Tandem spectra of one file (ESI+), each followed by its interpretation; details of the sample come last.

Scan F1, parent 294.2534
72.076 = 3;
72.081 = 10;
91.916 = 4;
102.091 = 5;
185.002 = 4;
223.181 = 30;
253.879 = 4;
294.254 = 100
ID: Ion formula probably C17H32N3O+. It comes off at 169 s.
Chance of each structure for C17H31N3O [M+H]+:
  CCC=CCC=CC1CC(=O)NCCCNCCCCN1, p=11%
  18-Deoxypalustrine, CCCC1CC=CC2CC(=O)NCCCCNCCCN21, p=4%
  something else, p=85%
Peak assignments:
  m/z 294.254 C17H32N3O+ precursor
  m/z 223.181 C13H23N2O+
  m/z 102.091 C5H12NO+
  m/z 72.081 C4H10N+

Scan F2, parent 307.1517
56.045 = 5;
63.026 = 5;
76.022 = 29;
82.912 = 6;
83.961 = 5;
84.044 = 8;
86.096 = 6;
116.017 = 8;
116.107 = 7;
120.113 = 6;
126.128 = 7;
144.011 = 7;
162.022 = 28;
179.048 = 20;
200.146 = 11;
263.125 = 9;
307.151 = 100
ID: Fragments with one fitting formula: 126.128 C8H16N+, 120.113 C4H14N3O+, 116.107 C6H14NO+, 86.096 C5H12N+, 84.044 C4H6NO+. Possible markers: 86.096 (leucine or isoleucine immonium), 84.044 (glutamate or glutamine fragment). It comes off at 171 s.

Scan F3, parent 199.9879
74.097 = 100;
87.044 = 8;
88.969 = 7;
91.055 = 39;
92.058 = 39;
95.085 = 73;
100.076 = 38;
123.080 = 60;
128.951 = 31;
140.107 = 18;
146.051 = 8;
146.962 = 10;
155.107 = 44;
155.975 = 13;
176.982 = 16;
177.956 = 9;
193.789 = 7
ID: Likely inorganic or metal-containing ion. This scan alone may not settle the call. It comes off at 173 s.

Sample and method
Organism: Mus musculus
Acquired on: Q Exactive
Preparation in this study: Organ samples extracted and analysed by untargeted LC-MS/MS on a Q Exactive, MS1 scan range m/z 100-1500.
Material: heart
Sex: female
Study: ABX 3D Mouse Plates 22-28
